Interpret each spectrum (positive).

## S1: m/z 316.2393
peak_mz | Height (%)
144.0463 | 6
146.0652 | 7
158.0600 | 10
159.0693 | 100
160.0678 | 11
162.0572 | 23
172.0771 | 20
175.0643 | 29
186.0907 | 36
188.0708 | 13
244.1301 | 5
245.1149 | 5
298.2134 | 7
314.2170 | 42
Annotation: Probably not a sample metabolite as such: calcium adduct ion, CaC15H36N2O2+. This scan alone may not settle the call. Elutes at 5.2 min.

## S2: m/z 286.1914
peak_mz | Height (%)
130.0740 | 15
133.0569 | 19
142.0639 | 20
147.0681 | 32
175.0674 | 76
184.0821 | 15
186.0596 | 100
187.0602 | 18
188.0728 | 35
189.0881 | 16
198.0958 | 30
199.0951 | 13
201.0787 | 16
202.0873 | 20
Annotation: Probably not a sample metabolite as such: calcium adduct ion, CaC13H30N2O2+. Elutes at 5.8 min.

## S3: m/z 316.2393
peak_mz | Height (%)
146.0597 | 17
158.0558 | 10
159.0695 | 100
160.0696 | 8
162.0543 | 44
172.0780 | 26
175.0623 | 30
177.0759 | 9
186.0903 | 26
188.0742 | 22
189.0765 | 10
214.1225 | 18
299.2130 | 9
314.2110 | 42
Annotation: Probably not a sample metabolite as such: calcium adduct ion, CaC15H36N2O2+. This scan alone may not settle the call. Elutes at 5.3 min.

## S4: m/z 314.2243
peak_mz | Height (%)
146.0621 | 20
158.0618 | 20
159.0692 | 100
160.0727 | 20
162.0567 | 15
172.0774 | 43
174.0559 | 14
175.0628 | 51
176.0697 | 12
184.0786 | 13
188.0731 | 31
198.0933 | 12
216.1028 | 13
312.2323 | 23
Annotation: Probably not a sample metabolite as such: calcium adduct ion, CaC17H33NNa+. Elutes at 4.9 min.

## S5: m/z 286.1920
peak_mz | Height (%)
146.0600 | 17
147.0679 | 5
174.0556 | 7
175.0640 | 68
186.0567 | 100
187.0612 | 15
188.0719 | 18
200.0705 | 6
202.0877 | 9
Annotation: Probably not a sample metabolite as such: calcium adduct ion, CaC17H28N+. Elutes at 5.0 min.

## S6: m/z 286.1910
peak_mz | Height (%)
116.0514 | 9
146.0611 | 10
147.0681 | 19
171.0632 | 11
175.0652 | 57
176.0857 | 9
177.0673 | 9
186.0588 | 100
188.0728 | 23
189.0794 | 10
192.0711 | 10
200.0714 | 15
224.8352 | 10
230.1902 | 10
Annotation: Probably not a sample metabolite as such: calcium adduct ion, CaC13H30N2O2+. Elutes at 5.6 min.

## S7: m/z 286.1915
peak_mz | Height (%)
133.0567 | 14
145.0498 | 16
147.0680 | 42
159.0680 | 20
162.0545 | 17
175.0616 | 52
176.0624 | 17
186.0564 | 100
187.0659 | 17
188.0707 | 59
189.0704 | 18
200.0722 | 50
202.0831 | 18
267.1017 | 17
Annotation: Probably not a sample metabolite as such: calcium adduct ion, CaC15H29NNa+. Elutes at 5.9 min.

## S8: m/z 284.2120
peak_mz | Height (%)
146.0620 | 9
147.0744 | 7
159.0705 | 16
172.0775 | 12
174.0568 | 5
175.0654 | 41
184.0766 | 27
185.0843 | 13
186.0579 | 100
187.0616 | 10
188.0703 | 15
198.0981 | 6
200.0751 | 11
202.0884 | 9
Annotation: Probably not a sample metabolite as such: calcium adduct ion, CaC14H32N2O+. Elutes at 4.8 min.

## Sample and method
Organism: Pseudomonas aeruginosa
Mass spectrometer: microTOF LC
Strain: PA14
Extract: ethyl acetate/methanol
Genotype: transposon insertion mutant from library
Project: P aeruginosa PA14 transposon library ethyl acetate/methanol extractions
